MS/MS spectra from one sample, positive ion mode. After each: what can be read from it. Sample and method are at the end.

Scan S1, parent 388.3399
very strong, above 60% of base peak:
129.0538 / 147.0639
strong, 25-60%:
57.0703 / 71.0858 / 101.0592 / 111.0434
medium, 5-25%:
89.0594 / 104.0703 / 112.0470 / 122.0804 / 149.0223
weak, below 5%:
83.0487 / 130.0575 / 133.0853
Likely Di(2-ethylhexyl) adipate, CCCCC(CC)COC(=O)CCCCC(=O)OCC(CC)CCCC (C22H42O4, [M+NH4]+). Class: Fatty Acyls. Estimated probability 0.77. Retention 819 s.
Annotated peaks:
147.0639 C6H11O4+
129.0538 C6H9O3+
111.0434 C6H7O2+
101.0592 C5H9O2+
83.0487 C5H7O+
71.0858 C5H11+
57.0703 C4H9+ from *CCCC
Chance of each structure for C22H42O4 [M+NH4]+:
77% Di(2-ethylhexyl) adipate, CCCCC(CC)COC(=O)CCCCC(=O)OCC(CC)CCCC
23% none of these

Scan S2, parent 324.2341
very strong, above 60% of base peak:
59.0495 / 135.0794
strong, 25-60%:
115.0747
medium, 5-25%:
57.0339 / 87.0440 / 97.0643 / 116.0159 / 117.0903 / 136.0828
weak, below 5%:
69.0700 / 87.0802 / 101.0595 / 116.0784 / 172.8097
By mass alone: 135.0794 C9H11O+, 117.0903 C6H13O2+, 115.0747 C6H11O2+, 97.0643 C6H9O+, 87.0440 C4H7O2+. Retention 822 s.

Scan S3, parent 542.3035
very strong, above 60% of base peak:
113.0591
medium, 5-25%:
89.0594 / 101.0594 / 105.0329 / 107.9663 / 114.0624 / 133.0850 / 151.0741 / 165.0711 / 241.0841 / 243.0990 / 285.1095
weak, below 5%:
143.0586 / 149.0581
Formula candidates: C26H44N3O9+ 0.22. By mass alone: 133.0850 C6H13O3+, 113.0591 C6H9O2+, 101.0594 C5H9O2+, 89.0594 C4H9O2+. Commonly read as 89.0594 (polyethylene glycol unit), though other structures fit. Retention 830 s.

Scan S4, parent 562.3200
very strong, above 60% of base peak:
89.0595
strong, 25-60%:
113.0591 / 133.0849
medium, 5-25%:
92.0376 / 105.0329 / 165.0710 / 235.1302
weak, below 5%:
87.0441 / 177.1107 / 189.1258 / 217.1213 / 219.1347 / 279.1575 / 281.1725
By mass alone: 133.0849 C6H13O3+, 113.0591 C6H9O2+, 89.0595 C4H9O2+. Commonly read as 133.0849 (polyethylene glycol unit), 89.0595 (polyethylene glycol unit), though other structures fit. Retention 831 s.

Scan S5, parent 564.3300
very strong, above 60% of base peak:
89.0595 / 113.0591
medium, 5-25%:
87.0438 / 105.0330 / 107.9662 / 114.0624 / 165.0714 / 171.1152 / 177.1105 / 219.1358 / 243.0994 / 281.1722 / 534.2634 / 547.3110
Formula candidates: C31H50NO6S+ 0.11. By mass alone: 171.1152 C13H15+, 113.0591 C6H9O2+, 89.0595 C4H9O2+, 87.0438 C4H7O2+. Commonly read as 89.0595 (polyethylene glycol unit), though other structures fit. Retention 831 s.

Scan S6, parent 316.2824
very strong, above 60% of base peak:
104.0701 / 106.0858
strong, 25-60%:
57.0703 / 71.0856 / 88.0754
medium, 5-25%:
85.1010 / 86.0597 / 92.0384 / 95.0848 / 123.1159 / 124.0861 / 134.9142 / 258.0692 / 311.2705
Likely formula C18H37NO3 ([M+H]+, ion C18H38NO3+). Estimated probability 0.87. Retention 832 s.
Annotated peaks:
123.1159 C9H15+
106.0858 C4H12NO2+
104.0701 C4H10NO2+
95.0848 C7H11+
88.0754 C4H10NO+
86.0597 C4H8NO+
85.1010 C6H13+
71.0856 C5H11+
57.0703 C4H9+
Chance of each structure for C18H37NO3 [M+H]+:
13% N-[2-(2-hydroxyethoxy)ethyl]tetradecanamide, CCCCCCCCCCCCCC(=O)NCCOCCO
87% none of these

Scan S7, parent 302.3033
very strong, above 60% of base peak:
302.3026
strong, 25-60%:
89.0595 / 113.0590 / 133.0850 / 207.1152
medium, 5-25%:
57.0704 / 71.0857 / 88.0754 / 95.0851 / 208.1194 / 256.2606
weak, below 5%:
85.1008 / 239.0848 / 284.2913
Best ion formula, uncertain: C18H40NO2+. This spectrum alone may not be enough to confirm it. Retention 833 s.

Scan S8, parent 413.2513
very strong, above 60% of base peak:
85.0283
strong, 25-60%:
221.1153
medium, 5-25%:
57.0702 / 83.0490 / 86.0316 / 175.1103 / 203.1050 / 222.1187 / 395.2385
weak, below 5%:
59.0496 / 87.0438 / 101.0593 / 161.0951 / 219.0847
Likely formula C22H36O7 ([M+H]+, ion C22H37O7+). Estimated probability 0.82. Retention 835 s.
Annotated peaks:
221.1153 C13H17O3+
203.1050 C13H15O2+
175.1103 C12H15O+
85.0283 C4H5O2+
83.0490 C5H7O+
57.0702 C4H9+

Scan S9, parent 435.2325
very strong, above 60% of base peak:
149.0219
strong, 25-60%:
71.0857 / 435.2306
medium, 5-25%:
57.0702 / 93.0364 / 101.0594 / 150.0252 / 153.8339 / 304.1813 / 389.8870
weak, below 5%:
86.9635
Best ion formula, uncertain: C22H36NaO7+. This ion alone may not settle the call. Estimated probability 0.89. Retention 837 s.
Annotated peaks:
435.2306 C22H36NaO7+ (precursor)
149.0219 C8H5O3+
101.0594 C5H9O2+
71.0857 C5H11+
57.0702 C4H9+

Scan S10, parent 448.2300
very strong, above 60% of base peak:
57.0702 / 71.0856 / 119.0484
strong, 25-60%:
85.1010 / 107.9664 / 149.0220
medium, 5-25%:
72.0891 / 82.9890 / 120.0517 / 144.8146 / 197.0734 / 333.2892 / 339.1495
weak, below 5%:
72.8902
Best ion formula, uncertain: C24H34NO7+. Estimated probability 0.69. Retention 841 s.
Annotated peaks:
149.0220 C8H5O3+
119.0484 C8H7O+
85.1010 C6H13+
71.0856 C5H11+
57.0702 C4H9+

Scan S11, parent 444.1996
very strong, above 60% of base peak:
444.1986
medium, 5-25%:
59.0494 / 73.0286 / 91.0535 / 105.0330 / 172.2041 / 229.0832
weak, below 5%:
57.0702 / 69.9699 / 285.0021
By mass alone: 91.0535 C7H7+, 73.0286 C3H5O2+, 59.0494 C3H7O+, 57.0702 C4H9+. Commonly read as 91.0535 (benzyl or tropylium), though other structures fit. Retention 842 s.

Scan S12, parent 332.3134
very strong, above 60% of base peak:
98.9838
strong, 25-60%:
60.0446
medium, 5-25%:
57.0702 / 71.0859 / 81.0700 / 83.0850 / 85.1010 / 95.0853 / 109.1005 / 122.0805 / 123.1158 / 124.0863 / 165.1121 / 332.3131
Best ion formula, uncertain: C19H42NO3+. Some main peaks are unassigned, so the spectrum may be mixed. Retention 843 s.

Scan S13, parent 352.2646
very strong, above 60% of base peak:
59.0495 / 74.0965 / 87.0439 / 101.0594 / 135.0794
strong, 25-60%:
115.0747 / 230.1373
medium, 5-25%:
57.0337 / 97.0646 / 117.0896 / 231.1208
By mass alone: 135.0794 C9H11O+, 115.0747 C6H11O2+, 101.0594 C5H9O2+, 97.0646 C6H9O+, 87.0439 C4H7O2+, 74.0965 C4H12N+, 59.0495 C3H7O+, 57.0337 C3H5O+. Retention 849 s.

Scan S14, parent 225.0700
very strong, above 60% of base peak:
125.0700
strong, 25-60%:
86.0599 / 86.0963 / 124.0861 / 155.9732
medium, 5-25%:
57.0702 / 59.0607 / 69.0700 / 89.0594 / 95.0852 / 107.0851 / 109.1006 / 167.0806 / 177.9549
By mass alone: 167.0806 C8H11N2O2+, 125.0700 C6H9N2O+, 109.1006 C8H13+, 107.0851 C8H11+, 95.0852 C7H11+, 86.0599 C4H8NO+, 69.0700 C5H9+, 59.0607 C2H7N2+. Retention 856 s.

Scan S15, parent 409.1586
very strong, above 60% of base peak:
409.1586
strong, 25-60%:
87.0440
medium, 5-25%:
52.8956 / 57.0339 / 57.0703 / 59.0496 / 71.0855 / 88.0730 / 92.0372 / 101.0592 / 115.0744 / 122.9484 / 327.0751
Best ion formula, uncertain: C22H26NaO6+. A better scan would help confirm this. Estimated probability 0.77. Retention 857 s.
Annotated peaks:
409.1586 C22H26NaO6+ (precursor)
115.0744 C6H11O2+
101.0592 C5H9O2+
87.0440 C4H7O2+
71.0855 C5H11+
59.0496 C3H7O+
57.0703 C4H9+
57.0339 C3H5O+

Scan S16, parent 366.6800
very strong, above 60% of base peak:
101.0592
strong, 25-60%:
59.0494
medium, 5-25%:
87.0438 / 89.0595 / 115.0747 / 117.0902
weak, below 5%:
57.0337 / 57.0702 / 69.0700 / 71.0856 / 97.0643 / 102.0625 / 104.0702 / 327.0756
By mass alone: 117.0902 C6H13O2+, 115.0747 C6H11O2+, 101.0592 C5H9O2+, 89.0595 C4H9O2+, 87.0438 C4H7O2+, 59.0494 C3H7O+. Retention 862 s.

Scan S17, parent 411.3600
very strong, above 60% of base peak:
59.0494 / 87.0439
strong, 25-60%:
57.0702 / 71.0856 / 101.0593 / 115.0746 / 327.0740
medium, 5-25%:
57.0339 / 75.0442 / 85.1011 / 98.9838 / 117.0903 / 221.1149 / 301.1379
By mass alone: 117.0903 C6H13O2+, 115.0746 C6H11O2+, 101.0593 C5H9O2+, 87.0439 C4H7O2+, 85.1011 C6H13+, 75.0442 C3H7O2+, 71.0856 C5H11+, 59.0494 C3H7O+, 57.0702 C4H9+. Retention 863 s.

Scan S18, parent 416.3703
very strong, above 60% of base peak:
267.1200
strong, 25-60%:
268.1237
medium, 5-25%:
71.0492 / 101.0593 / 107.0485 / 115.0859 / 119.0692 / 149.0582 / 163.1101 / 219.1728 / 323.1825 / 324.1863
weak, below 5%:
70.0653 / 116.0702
By mass alone: 119.0692 C5H11O3+, 115.0859 C5H11N2O+, 107.0485 C7H7O+, 101.0593 C5H9O2+, 71.0492 C4H7O+. Retention 865 s.

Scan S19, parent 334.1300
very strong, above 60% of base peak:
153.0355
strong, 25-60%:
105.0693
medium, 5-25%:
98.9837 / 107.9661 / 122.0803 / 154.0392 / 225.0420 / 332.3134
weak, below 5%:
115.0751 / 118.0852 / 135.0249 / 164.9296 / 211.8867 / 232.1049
Formula candidates: C14H24NO6S+ 0.08. By mass alone: 122.0803 C4H12NO3+, 105.0693 C8H9+. Retention 865 s.

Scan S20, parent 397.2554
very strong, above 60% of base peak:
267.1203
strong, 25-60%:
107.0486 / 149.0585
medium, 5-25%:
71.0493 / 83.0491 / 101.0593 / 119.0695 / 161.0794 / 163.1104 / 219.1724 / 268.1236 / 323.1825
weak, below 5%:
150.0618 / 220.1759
Likely CC(C)(C)c1cc(CCC(=O)OCC(CO)(CO)CO)cc(C(C)(C)C)c1O (C22H36O6, [M+H]+). Estimated probability 0.70. Retention 869 s.
Annotated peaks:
323.1825 C18H27O5+ loss of C4H10O
267.1203 C14H19O5+
219.1724 C15H23O+ from *Cc1cc(C(C)(C)C)c(O)c(C(C)(C)C)c1
163.1104 C11H15O+
161.0794 C7H13O4+
149.0585 C9H9O2+
119.0695 C5H11O3+ from *CC(CO)(CO)CO
107.0486 C7H7O+ hydroxybenzyl
101.0593 C5H9O2+
83.0491 C5H7O+
71.0493 C4H7O+
Chance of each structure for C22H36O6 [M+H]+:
70% CC(C)(C)c1cc(CCC(=O)OCC(CO)(CO)CO)cc(C(C)(C)C)c1O
3% CC(C)(C)c1cc(CCC(=O)C(O)C(CO)(CO)CO)cc(C(C)(C)C)c1O
27% none of these

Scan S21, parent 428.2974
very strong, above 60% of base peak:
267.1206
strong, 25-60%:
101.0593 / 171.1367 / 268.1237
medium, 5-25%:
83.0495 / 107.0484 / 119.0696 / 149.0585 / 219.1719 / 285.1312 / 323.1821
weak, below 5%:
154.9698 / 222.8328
Formula candidates: C23H42NO6+ 0.22. By mass alone: 119.0696 C5H11O3+, 107.0484 C7H7O+, 101.0593 C5H9O2+. Retention 869 s.

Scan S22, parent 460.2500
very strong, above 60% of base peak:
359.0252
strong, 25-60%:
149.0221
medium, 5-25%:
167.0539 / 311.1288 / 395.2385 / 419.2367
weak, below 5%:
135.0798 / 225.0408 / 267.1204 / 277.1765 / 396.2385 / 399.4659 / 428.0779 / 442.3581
Likely siloxane background ion. Estimated probability 0.95. Retention 869 s.

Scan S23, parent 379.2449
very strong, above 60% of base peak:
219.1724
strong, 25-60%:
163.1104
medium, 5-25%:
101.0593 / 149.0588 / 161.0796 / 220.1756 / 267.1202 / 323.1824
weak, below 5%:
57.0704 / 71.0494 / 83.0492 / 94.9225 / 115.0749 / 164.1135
Best ion formula, uncertain: C22H35O5+. Estimated probability 0.81. Retention 870 s.
Annotated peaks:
323.1824 C18H27O5+ loss of C4H8
267.1202 C14H19O5+
219.1724 C15H23O+
163.1104 C11H15O+
161.0796 C7H13O4+
149.0588 C9H9O2+
115.0749 C6H11O2+
101.0593 C5H9O2+
83.0492 C5H7O+
71.0494 C4H7O+
Chance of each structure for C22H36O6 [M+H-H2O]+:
30% CC(C)(C)c1cc(CCC(=O)OCC(CO)(CO)CO)cc(C(C)(C)C)c1O
70% none of these

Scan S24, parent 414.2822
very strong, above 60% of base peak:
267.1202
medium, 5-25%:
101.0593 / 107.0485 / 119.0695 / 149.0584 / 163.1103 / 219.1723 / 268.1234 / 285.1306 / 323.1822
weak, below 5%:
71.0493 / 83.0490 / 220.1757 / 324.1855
Composition C22H40NO6+; not identified further. Some main peaks are unassigned, so the spectrum may be mixed. Retention 870 s.

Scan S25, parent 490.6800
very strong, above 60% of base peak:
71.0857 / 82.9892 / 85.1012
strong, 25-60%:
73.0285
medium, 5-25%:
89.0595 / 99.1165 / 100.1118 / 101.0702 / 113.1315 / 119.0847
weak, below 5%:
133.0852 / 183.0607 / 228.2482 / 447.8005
By mass alone: 119.0847 C9H11+, 113.1315 C8H17+, 101.0702 C4H9N2O+, 100.1118 C6H14N+, 99.1165 C7H15+, 89.0595 C4H9O2+, 85.1012 C6H13+, 73.0285 C3H5O2+, 71.0857 C5H11+. Commonly read as 89.0595 (polyethylene glycol unit), though other structures fit. Retention 871 s.

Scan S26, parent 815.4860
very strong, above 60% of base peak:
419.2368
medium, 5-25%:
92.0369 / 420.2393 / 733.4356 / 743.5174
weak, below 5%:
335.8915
Best ion formula, uncertain: C44H72NaO12+. Estimated probability 0.83. Retention 872 s.
Annotated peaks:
419.2368 C22H36NaO6+

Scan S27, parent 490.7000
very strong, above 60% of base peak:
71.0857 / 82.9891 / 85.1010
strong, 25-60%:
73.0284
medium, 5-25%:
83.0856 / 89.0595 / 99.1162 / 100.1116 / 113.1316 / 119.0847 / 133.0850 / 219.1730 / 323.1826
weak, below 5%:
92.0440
By mass alone: 133.0850 C6H13O3+, 119.0847 C9H11+, 113.1316 C8H17+, 100.1116 C6H14N+, 99.1162 C7H15+, 89.0595 C4H9O2+, 85.1010 C6H13+, 83.0856 C6H11+, 73.0284 C3H5O2+, 71.0857 C5H11+. Commonly read as 89.0595 (polyethylene glycol unit), though other structures fit. Retention 873 s.

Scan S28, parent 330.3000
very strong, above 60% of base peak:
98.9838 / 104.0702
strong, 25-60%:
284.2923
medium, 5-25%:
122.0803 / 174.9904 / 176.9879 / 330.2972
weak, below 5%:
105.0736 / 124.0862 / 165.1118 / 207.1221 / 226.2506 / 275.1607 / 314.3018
By mass alone: 122.0803 C4H12NO3+, 104.0702 C4H10NO2+. Retention 873 s.

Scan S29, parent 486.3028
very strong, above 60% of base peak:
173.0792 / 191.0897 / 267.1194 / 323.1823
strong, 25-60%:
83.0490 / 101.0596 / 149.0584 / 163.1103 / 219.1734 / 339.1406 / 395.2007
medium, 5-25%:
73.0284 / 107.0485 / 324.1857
Likely formula C25H40O8 ([M+NH4]+, ion C25H44NO8+). Estimated probability 0.76. Retention 874 s.
Annotated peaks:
323.1823 C18H27O5+
219.1734 C15H23O+
191.0897 C8H15O5+
173.0792 C8H13O4+
163.1103 C11H15O+
149.0584 C9H9O2+
107.0485 C7H7O+
101.0596 C5H9O2+
83.0490 C5H7O+
73.0284 C3H5O2+

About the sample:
Sample origin: Theonella swinhoei
Mass spectrometer: Q Exactive
Strain: yellow chemotype
Project: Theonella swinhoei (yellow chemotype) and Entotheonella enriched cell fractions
